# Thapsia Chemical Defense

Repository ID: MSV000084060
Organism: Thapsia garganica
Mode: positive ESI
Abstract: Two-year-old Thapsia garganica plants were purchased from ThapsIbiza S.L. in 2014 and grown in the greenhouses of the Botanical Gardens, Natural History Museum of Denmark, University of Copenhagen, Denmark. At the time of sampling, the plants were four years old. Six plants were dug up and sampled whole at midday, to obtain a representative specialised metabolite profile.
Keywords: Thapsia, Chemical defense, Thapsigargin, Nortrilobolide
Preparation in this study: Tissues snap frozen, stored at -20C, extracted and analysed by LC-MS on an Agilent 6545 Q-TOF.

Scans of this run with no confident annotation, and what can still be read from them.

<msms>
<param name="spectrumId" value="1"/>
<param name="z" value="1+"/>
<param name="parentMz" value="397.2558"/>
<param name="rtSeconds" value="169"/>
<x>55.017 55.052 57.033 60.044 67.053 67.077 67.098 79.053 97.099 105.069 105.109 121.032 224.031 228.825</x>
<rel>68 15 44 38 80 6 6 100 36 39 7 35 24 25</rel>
<annotation>"C3H3O+" "" "C3H5O+" "" "C5H7+" "" "" "C6H7+" "" "C8H9+" "" "" "" ""</annotation>
</msms>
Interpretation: Tentative composition C22H37O6+. A better scan would help confirm this.

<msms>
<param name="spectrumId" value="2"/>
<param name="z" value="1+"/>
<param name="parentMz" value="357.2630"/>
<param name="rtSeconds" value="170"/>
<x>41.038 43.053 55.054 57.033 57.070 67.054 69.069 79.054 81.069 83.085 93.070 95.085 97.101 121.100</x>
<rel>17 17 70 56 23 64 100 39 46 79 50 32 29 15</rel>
<annotation>"C3H5+" "C3H7+" "C4H7+" "C3H5O+" "C4H9+" "C5H7+" "C5H9+" "C6H7+" "C6H9+" "C6H11+" "C7H9+" "C7H11+" "C7H13+" "C9H13+"</annotation>
</msms>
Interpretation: Tentative composition C20H37O5+.

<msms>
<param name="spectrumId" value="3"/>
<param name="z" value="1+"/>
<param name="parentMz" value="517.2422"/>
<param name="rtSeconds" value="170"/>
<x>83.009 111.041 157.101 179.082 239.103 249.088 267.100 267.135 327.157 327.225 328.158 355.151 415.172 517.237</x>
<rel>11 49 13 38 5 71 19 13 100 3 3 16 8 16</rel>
<annotation>"" "" "C12H13+" "" "" "C17H13O2+" "C17H15O3+" "" "C20H23O4+" "" "" "C21H23O5+" "C23H27O7+" "C28H37O9+ (precursor)"</annotation>
</msms>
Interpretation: Tentative composition C28H37O9+. A better scan would help confirm this.

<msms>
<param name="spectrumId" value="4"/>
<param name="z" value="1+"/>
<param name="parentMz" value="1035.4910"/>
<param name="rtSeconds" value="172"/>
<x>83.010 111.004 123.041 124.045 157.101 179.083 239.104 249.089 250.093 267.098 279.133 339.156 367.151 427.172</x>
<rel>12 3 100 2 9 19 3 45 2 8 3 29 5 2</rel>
<annotation>"C2H4NaO2+" "" "C5H8NaO2+" "" "C12H13+" "" "" "" "" "C15H16NaO3+" "" "" "" ""</annotation>
</msms>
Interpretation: Tentative composition C54H76NaO18+.
Structure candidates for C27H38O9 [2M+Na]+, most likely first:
CC=C(C)C(=O)OC1C=C(C)C2C3OC(=O)C(C)(O)C3C(OC(=O)C(C)CC)CC(C)(OC(C)=O)C12, p=0.30
none of these, p=0.70

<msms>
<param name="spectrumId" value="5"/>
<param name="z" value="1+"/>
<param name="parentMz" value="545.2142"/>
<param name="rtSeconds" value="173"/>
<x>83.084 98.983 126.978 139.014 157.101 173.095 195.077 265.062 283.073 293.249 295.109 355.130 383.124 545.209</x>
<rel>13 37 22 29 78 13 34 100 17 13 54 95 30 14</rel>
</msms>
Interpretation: Low-mass fragments fit 157.101 C12H13+, 83.084 C6H11+.

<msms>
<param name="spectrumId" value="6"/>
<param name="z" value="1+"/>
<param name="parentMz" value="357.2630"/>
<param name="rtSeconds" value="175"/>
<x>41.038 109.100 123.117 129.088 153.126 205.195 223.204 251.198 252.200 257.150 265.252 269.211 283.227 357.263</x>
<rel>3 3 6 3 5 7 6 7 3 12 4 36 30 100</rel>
<annotation>"C3H5+" "C8H13+" "C9H15+" "" "C10H17O+" "C15H25+" "C15H27O+" "C16H27O2+" "" "" "C18H33O+ (C2H4O4 lost)" "C16H29O3+ (C4H8O2 lost)" "C17H31O3+ (C3H6O2 lost)" "C20H37O5+ (precursor)"</annotation>
</msms>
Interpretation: Ion C20H37O5+, likely [M+H]+ of C20H36O5; structure open. A better scan would help confirm this.

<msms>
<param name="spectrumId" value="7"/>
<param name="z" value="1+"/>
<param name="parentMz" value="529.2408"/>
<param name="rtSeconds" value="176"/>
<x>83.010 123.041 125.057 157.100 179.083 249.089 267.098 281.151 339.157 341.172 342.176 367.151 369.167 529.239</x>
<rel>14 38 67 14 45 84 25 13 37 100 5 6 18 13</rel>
<annotation>"C2H4NaO2+" "C5H8NaO2+" "C5H10NaO2+" "C12H13+" "" "" "C15H16NaO3+" "" "" "" "" "C20H24NaO5+" "" "C27H38NaO9+ (precursor)"</annotation>
</msms>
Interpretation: Ion C27H38NaO9+, likely [M+Na]+ of C27H38O9; structure open.
Structure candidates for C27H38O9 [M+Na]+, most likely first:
CC=C(C)C(=O)OC1C=C(C)C2C3OC(=O)C(C)(O)C3C(OC(=O)C(C)CC)CC(C)(OC(C)=O)C12, p=0.15
CC=C(C)C(=O)OC1CC2C(=C1C)C1OC(=O)C(C)(O)C1C(OC(=O)C(C)CC)CC2(C)OC(C)=O, p=0.06
none of these, p=0.79

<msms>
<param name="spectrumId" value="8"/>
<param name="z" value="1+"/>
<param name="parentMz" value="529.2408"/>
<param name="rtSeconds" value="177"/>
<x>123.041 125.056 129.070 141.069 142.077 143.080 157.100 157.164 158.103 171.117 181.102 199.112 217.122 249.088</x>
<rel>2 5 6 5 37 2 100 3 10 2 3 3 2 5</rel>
<annotation>"" "C5H10NaO2+" "C10H9+" "C11H9+" "C11H10+•" "" "C12H13+" "" "" "" "" "" "" "C15H14NaO2+"</annotation>
</msms>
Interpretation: Ion C27H38NaO9+, likely [M+Na]+ of C27H38O9; structure open. A better scan would help confirm this.
Structure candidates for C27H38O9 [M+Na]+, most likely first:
CC=C(C)C(=O)OC1C=C(C)C2C3OC(=O)C(C)(O)C3C(OC(=O)C(C)CC)CC(C)(OC(C)=O)C12, p=0.10
CC=C(C)C(=O)OC1CC2C(=C1C)C1OC(=O)C(C)(O)C1C(OC(=O)C(C)CC)CC2(C)OC(C)=O, p=0.04
none of these, p=0.86

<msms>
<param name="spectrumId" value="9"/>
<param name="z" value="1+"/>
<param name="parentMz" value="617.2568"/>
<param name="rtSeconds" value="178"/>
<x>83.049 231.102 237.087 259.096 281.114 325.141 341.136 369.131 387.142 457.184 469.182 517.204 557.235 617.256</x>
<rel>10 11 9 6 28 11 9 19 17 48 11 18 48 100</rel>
<annotation>"C5H7O+ from *C(=O)C(C)=CC" "C14H15O3+" "C14H14NaO2+" "C15H15O4+" "" "" "" "" "" "" "C24H30NaO8+" "" "" "C30H42NaO12+ (precursor)"</annotation>
</msms>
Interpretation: [M+Na]+ of C30H42O12, probably CC=C(C)C(=O)OC1C(C)=C2C(C1OC(=O)CCC)C(C)(OC(C)=O)CC(OC(=O)CCC)C1(O)C2OC(=O)C1(C)O.
Structure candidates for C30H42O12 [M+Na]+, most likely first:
CC=C(C)C(=O)OC1C(C)=C2C(C1OC(=O)CCC)C(C)(OC(C)=O)CC(OC(=O)CCC)C1(O)C2OC(=O)C1(C)O, p=0.71
none of these, p=0.29

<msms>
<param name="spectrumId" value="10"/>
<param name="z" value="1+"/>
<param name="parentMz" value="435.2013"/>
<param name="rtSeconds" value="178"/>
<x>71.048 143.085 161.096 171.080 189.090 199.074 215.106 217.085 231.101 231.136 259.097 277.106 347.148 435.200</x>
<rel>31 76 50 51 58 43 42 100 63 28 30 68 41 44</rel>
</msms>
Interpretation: Probably not a sample metabolite as such: calcium adduct ion, CaC17H35N2O8+.

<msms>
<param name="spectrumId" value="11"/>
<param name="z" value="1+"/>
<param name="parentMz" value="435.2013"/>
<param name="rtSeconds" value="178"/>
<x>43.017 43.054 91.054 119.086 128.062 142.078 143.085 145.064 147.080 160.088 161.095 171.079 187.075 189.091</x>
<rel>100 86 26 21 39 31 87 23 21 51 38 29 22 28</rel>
<annotation>"C2H3O+" "C3H7+" "C7H7+" "C9H11+" "C10H8+•" "C11H10+•" "C11H11+" "C10H9O+" "C10H11O+" "C11H12O+•" "C11H13O+" "C12H11O+" "C12H11O2+" "C12H13O2+"</annotation>
</msms>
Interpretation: Tentative composition C23H31O8+.

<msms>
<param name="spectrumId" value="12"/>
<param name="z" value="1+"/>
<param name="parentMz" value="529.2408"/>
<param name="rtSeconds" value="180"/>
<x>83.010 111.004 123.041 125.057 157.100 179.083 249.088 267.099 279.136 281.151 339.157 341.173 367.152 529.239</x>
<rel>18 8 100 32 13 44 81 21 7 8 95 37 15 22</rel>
<annotation>"C2H4NaO2+" "C3H4NaO3+" "C5H8NaO2+" "C5H10NaO2+" "C12H13+" "" "C15H14NaO2+" "" "" "" "" "" "C20H24NaO5+" "C27H38NaO9+ (precursor)"</annotation>
</msms>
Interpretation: Tentative composition C27H38NaO9+.
Structure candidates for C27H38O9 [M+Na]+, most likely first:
CC=C(C)C(=O)OC1C=C(C)C2C3OC(=O)C(C)(O)C3C(OC(=O)C(C)CC)CC(C)(OC(C)=O)C12, p=0.21
none of these, p=0.79

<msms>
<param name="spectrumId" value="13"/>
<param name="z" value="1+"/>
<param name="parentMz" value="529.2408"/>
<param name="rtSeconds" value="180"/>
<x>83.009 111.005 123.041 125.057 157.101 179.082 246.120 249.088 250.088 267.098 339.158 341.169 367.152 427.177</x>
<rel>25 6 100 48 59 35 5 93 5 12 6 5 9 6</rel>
<annotation>"C2H4NaO2+" "C3H4NaO3+" "C5H8NaO2+" "C5H10NaO2+" "C12H13+" "" "" "C15H14NaO2+" "" "C15H16NaO3+" "" "C19H26NaO4+" "C20H24NaO5+" ""</annotation>
</msms>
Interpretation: Tentative composition C27H38NaO9+.
Structure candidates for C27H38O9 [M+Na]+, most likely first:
CC=C(C)C(=O)OC1C=C(C)C2C3OC(=O)C(C)(O)C3C(OC(=O)C(C)CC)CC(C)(OC(C)=O)C12, p=0.21
none of these, p=0.79

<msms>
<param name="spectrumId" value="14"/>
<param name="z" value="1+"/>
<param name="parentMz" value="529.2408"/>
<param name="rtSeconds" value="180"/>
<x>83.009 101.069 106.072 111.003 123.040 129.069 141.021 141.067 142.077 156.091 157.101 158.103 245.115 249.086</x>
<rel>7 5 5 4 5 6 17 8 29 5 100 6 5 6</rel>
<annotation>"C2H4NaO2+" "" "" "" "C5H8NaO2+" "C10H9+" "" "" "C11H10+•" "" "C12H13+" "" "" "C15H14NaO2+"</annotation>
</msms>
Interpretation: Ion C27H38NaO9+, likely [M+Na]+ of C27H38O9; structure open. A better scan would help confirm this.
Structure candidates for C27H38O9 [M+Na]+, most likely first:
CC=C(C)C(=O)OC1C=C(C)C2C3OC(=O)C(C)(O)C3C(OC(=O)C(C)CC)CC(C)(OC(C)=O)C12, p=0.10
CC=C(C)C(=O)OC1CC2C(=C1C)C1OC(=O)C(C)(O)C1C(OC(=O)C(C)CC)CC2(C)OC(C)=O, p=0.04
none of these, p=0.86

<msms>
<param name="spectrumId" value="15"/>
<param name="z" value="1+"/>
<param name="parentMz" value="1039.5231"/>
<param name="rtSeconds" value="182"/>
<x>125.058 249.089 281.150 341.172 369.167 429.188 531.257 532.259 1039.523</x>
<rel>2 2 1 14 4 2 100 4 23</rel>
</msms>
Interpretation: Composition C54H80NaO18+; not identified further. Some main peaks are unassigned, so the spectrum may be mixed.

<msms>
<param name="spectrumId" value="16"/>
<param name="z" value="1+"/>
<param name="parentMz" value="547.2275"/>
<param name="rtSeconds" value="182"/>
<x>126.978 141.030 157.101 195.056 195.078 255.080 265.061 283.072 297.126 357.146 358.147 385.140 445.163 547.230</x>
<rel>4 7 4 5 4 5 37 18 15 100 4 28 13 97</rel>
<annotation>"" "C5H10KO2+" "C12H13+" "C12H12K+" "" "C19H11O+" "C15H14KO2+" "" "" "C19H26KO4+" "" "C20H26KO5+" "C22H30KO7+" "C27H40KO9+ (precursor)"</annotation>
</msms>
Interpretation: Tentative composition C27H40KO9+. This ion alone may not settle the call.

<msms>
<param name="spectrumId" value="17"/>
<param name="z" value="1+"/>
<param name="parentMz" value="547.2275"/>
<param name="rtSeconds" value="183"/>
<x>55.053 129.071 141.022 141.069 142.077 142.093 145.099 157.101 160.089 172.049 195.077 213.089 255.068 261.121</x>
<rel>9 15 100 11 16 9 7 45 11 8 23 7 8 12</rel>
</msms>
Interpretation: Tentative composition C27H40KO9+. This ion alone may not settle the call.

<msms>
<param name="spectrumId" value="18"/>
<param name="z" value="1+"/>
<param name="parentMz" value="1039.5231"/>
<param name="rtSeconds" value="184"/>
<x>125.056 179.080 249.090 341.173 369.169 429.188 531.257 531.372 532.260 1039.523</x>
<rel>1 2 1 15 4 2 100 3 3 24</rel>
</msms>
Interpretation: Composition C54H80NaO18+; not identified further. Some main peaks are unassigned, so the spectrum may be mixed.

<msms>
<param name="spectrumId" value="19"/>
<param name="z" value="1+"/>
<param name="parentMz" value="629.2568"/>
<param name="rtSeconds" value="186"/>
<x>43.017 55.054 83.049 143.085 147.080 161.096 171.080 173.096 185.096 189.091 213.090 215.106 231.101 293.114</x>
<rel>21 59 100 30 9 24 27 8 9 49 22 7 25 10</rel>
<annotation>"C2H3O+" "C4H7+" "C5H7O+" "C11H11+" "C10H11O+" "C11H13O+" "C12H11O+" "C12H13O+" "C13H13O+" "C12H13O2+" "C14H13O2+" "C14H15O2+" "C14H15O3+" ""</annotation>
</msms>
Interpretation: Tentative composition C31H42NaO12+. A better scan would help confirm this.

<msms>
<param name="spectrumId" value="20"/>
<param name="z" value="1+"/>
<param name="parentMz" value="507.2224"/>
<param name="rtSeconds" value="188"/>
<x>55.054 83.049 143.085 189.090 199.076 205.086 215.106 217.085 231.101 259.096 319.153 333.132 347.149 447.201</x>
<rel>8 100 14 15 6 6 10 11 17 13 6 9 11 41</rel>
<annotation>"C4H7+" "C5H7O+" "C11H11+" "C12H13O2+" "C13H11O2+" "C12H13O3+" "C14H15O2+" "C13H13O3+" "C14H15O3+" "C15H15O4+" "C18H23O5+" "C18H21O6+" "C19H23O6+" "C24H31O8+ (C2H4O2 lost)"</annotation>
</msms>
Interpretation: Tentative composition C26H35O10+.

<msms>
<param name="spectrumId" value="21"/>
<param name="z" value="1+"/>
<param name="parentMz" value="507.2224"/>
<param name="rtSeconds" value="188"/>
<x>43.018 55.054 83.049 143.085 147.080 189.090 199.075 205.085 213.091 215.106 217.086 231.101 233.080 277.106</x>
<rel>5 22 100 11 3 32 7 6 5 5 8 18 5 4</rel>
<annotation>"C2H3O+" "C4H7+" "C5H7O+" "C11H11+" "" "C12H13O2+" "C13H11O2+" "C12H13O3+" "C14H13O2+" "C14H15O2+" "C13H13O3+" "C14H15O3+" "C13H13O4+" ""</annotation>
</msms>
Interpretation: Tentative composition C26H35O10+.

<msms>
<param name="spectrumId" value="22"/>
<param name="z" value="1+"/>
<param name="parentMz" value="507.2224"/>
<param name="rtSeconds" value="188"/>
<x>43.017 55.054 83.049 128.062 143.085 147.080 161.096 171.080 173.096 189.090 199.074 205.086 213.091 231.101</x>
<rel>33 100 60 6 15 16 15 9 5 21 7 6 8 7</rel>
<annotation>"C2H3O+" "C4H7+" "C5H7O+" "" "C11H11+" "C10H11O+" "C11H13O+" "C12H11O+" "C12H13O+" "C12H13O2+" "C13H11O2+" "C12H13O3+" "C14H13O2+" "C14H15O3+"</annotation>
</msms>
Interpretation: Tentative composition C26H35O10+.

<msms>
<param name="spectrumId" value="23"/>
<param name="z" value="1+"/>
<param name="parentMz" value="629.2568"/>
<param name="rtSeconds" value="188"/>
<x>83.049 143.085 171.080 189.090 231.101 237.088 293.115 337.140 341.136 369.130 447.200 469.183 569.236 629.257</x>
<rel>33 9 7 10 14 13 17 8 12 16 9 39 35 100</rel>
<annotation>"C5H7O+" "C11H11+" "C12H11O+" "C12H13O2+" "C14H15O3+" "C14H14NaO2+" "" "C19H22NaO4+" "" "" "" "" "" "C31H42NaO12+ (precursor)"</annotation>
</msms>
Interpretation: Tentative composition C31H42NaO12+.

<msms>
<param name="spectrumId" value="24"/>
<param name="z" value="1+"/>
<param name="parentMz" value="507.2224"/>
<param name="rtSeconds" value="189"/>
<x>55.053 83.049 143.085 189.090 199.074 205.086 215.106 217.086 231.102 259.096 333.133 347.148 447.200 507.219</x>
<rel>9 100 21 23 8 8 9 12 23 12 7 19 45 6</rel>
<annotation>"C4H7+" "C5H7O+" "C11H11+" "C12H13O2+" "C13H11O2+" "C12H13O3+" "C14H15O2+" "C13H13O3+" "C14H15O3+" "C15H15O4+" "C18H21O6+" "C19H23O6+" "C24H31O8+ (C2H4O2 lost)" "C26H35O10+ (precursor)"</annotation>
</msms>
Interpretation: Tentative composition C26H35O10+.

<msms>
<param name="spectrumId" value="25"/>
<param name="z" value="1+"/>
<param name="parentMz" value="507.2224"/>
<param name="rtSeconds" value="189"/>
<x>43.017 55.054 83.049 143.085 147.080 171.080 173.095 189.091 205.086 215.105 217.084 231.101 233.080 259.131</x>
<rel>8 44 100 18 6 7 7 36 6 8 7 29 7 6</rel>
<annotation>"C2H3O+" "C4H7+" "C5H7O+" "C11H11+" "C10H11O+" "C12H11O+" "C12H13O+" "C12H13O2+" "C12H13O3+" "C14H15O2+" "C13H13O3+" "C14H15O3+" "C13H13O4+" "C16H19O3+"</annotation>
</msms>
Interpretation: Tentative composition C26H35O10+.

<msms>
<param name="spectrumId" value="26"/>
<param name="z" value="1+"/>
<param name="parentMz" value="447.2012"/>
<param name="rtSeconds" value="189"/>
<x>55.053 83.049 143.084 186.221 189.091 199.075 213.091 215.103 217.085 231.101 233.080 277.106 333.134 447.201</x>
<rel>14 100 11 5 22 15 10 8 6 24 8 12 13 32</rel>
<annotation>"C4H7+" "C5H7O+" "C11H11+" "" "C12H13O2+" "C13H11O2+" "C14H13O2+" "" "C13H13O3+" "C14H15O3+" "C13H13O4+" "C15H17O5+" "C18H21O6+" "C24H31O8+ (precursor)"</annotation>
</msms>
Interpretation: Ion C24H31O8+, likely [M+H]+ of C24H30O8; structure open.

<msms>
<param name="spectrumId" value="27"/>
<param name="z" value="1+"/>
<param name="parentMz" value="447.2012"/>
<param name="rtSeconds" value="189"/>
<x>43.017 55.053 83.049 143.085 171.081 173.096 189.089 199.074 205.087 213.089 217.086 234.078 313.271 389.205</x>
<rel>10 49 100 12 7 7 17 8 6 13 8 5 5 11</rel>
<annotation>"C2H3O+" "C4H7+" "C5H7O+" "C11H11+" "" "C12H13O+" "" "C13H11O2+" "C12H13O3+" "C14H13O2+" "C13H13O3+" "" "" ""</annotation>
</msms>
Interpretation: Ion C24H31O8+, likely [M+H]+ of C24H30O8; structure open.

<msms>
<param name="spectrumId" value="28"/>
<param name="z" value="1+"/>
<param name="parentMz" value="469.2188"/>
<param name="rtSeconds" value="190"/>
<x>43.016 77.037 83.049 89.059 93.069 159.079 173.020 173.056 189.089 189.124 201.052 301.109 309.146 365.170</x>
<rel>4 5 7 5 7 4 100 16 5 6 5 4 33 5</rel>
<annotation>"" "C6H5+" "C5H7O+" "" "C7H9+" "" "C8H6NaO3+" "C9H10NaO2+" "" "C11H18NaO+" "C10H10NaO3+" "" "" "C21H26NaO4+"</annotation>
</msms>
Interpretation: Ion C25H34NaO7+, likely [M+Na]+ of C25H34O7; structure open. A better scan would help confirm this.

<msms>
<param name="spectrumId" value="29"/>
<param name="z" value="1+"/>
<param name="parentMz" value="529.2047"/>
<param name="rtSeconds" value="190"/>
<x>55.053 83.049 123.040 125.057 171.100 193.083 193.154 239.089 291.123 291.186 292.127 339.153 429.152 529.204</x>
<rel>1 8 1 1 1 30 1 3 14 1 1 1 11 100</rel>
<annotation>"C4H7+ from *C(C)=CC" "C5H7O+ from *C(=O)C(C)=CC" "" "C5H10NaO2+" "" "C9H14NaO3+" "" "C10H16NaO5+" "C16H19O5+ from *C(C)C(OC(=O)C(C)=CC)c1cc(OC)c2c(c1)OCO2" "" "" "" "" "C26H34NaO10+ (precursor)"</annotation>
</msms>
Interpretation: [M+Na]+ of C26H34O10, probably Neohelmanthicin A, CC=C(C)C(=O)OC(c1cc(OC)c2c(c1)OCO2)C(C)OC(=O)C(C)(O)C(C)OC(=O)C(C)=CC. Likely class: Benzodioxoles.
Structure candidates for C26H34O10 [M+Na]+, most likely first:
Neohelmanthicin A, CC=C(C)C(=O)OC(c1cc(OC)c2c(c1)OCO2)C(C)OC(=O)C(C)(O)C(C)OC(=O)C(C)=CC, p=0.72
CC=C(C)C(=O)OC(c1cc(OC)c2c(c1)OCO2)C(C)OC(=O)C(C)(OC(=O)C(C)=CC)C(C)O, p=0.03
none of these, p=0.25
